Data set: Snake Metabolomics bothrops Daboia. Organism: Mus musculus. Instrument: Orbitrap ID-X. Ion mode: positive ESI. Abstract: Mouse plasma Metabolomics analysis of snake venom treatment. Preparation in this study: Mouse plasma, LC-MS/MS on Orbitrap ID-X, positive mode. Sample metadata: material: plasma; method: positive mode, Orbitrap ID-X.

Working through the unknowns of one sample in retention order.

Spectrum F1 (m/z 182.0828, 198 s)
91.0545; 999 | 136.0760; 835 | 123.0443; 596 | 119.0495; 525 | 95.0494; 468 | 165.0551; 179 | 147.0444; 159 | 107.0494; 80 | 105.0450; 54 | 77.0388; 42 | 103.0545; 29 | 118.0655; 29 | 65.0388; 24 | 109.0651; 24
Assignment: No annotation.

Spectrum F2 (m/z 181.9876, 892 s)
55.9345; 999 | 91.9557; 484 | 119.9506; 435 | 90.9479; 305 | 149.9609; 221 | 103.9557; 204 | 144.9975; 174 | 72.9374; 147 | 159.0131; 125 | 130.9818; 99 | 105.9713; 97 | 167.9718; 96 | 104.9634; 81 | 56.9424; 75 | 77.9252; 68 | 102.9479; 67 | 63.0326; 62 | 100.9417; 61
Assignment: Likely inorganic or metal-containing ion. (p = 0.80)

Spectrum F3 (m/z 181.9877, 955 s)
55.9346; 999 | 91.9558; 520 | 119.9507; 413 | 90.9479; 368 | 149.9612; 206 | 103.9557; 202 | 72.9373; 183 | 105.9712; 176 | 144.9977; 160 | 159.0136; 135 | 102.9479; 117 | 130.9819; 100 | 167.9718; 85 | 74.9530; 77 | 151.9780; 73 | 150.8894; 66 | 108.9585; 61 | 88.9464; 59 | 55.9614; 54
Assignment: Likely inorganic or metal-containing ion. (p = 0.80)

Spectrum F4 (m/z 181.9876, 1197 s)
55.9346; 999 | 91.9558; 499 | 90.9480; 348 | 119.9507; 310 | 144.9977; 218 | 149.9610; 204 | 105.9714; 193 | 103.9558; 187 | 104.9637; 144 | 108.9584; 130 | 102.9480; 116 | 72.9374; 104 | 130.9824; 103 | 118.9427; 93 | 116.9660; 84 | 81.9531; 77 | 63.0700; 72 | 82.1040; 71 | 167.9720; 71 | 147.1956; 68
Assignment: Likely inorganic or metal-containing ion. (p = 0.80)

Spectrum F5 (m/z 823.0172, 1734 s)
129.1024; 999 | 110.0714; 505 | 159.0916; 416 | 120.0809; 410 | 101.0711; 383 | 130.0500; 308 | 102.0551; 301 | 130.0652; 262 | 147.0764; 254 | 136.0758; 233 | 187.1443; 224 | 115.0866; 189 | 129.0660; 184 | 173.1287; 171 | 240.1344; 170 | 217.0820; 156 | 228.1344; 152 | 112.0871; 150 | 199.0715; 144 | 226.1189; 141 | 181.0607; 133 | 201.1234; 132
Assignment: No confident match or formula.

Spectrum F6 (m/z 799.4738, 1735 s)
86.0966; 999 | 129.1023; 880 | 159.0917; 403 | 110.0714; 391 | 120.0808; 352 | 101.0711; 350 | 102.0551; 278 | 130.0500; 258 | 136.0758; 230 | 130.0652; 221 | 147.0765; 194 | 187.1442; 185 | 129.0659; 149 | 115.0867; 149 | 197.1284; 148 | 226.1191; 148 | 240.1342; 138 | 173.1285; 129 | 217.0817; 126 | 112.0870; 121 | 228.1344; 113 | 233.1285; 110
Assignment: No confident match or formula.

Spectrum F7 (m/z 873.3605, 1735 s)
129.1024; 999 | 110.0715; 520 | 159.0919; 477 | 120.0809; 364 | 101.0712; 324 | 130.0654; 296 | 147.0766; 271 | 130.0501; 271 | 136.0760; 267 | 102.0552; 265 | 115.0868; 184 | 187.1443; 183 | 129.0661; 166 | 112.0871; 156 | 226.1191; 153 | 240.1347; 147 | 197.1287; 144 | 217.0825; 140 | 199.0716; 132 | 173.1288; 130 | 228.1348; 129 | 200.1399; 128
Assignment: Unknown.

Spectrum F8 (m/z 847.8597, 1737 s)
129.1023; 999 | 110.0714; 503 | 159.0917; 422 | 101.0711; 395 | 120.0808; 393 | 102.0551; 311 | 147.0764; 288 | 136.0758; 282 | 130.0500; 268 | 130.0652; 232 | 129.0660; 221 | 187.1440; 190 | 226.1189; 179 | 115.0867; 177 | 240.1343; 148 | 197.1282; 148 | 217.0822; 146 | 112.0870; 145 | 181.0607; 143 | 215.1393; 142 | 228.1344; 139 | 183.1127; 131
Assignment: No confident match or formula.

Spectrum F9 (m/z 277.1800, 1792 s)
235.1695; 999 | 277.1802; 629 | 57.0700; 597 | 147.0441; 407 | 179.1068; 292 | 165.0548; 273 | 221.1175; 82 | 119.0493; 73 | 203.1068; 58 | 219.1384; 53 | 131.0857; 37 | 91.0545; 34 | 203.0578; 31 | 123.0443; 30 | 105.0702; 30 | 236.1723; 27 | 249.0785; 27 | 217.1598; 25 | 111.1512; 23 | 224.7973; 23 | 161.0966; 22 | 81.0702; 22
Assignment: Neutral losses: C2H2O to 235.1695. Ion C17H25O3+, likely [M+H]+ of C17H24O3; structure open. (p = 0.77).
Possible structures for C17H24O3 [M+H]+ (probability): (2,6-ditert-butyl-4-formylphenyl) acetate, CC(=O)Oc1c(C(C)(C)C)cc(C=O)cc1C(C)(C)C 38% | (2,4-ditert-butyl-6-formylphenyl) acetate, CC(=O)Oc1c(C=O)cc(C(C)(C)C)cc1C(C)(C)C 5% | (3,6-ditert-butyl-2-formylphenyl) acetate, CC(=O)Oc1c(C(C)(C)C)ccc(C(C)(C)C)c1C=O 3% | CC(=O)OC=C1C=C(C(C)(C)C)C(=O)C(C(C)(C)C)=C1 3% | something else 51%

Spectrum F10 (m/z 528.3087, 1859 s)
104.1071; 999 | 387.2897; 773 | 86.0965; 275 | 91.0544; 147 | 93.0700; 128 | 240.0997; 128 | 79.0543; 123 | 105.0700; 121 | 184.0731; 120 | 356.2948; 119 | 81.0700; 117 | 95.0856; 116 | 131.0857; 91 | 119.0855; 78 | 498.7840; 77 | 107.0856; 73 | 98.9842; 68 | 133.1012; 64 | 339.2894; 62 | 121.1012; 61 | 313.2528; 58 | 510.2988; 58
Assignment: Neutral losses: C2H8NO4P to 387.2897. Tentative composition C27H47NO7P+. (p = 0.65)

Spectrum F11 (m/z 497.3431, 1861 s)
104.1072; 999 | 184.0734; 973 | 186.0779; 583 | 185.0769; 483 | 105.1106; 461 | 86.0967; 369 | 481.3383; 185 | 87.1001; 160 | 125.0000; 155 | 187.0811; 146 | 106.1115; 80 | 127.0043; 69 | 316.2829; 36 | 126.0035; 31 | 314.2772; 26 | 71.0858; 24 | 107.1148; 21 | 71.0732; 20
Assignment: Composition C24H51NO7P+; not identified further. The selected precursor is its M+1 isotope peak. (p = 0.98)

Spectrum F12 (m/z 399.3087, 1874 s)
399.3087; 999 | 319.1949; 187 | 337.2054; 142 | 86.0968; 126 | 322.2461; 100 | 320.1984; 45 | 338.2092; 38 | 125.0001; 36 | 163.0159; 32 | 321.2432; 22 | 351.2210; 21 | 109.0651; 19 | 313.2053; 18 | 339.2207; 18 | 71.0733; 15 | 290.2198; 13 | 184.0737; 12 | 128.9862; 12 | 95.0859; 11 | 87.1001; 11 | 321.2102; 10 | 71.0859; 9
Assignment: No annotation.

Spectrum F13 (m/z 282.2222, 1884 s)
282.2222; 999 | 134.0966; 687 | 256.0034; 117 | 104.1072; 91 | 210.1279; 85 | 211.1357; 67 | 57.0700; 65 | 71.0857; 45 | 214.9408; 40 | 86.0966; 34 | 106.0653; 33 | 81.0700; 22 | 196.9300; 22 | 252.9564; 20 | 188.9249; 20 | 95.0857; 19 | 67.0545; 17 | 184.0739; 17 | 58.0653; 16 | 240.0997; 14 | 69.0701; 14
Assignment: Likely DBDPA, CC(C)(C)c1ccc(Nc2ccc(C(C)(C)C)cc2)cc1 or a close isomer (C20H27N, [M+H]+). (p = 0.70).
Possible structures for C20H27N [M+H]+ (probability): DBDPA, CC(C)(C)c1ccc(Nc2ccc(C(C)(C)C)cc2)cc1 47% | something else 53%

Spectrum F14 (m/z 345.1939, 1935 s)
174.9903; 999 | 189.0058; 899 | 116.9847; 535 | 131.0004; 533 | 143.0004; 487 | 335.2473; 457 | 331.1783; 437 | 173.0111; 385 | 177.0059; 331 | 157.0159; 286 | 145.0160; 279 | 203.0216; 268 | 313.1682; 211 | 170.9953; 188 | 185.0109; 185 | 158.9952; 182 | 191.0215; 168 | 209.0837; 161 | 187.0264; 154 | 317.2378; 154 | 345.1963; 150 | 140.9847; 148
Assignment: Neutral losses: CH4O to 313.1682.

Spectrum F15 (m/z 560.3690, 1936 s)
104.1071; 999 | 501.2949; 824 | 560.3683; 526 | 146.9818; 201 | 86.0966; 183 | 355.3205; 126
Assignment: Neutral losses: C3H9N to 501.2949. A weak lead: LPC 19:0, C27H56NO7P, [M+Na]+. (p = 0.50)

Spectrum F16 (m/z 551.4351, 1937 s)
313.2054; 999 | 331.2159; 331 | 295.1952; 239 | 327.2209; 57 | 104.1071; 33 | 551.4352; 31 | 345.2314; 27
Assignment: Candidate ion formulas, none certain: C32H60N2O3P+ (score 0.77, explains 92%). If right, neutral C32H59N2O3P, [M+H]+.

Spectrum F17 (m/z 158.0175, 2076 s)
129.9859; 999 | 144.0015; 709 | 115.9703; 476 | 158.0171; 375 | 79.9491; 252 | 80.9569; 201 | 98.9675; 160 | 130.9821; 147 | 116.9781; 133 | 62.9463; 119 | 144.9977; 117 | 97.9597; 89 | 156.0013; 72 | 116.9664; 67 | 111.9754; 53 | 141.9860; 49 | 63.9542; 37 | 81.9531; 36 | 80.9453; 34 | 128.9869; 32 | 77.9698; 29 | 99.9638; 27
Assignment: Likely inorganic or metal-containing ion. (p = 0.80)
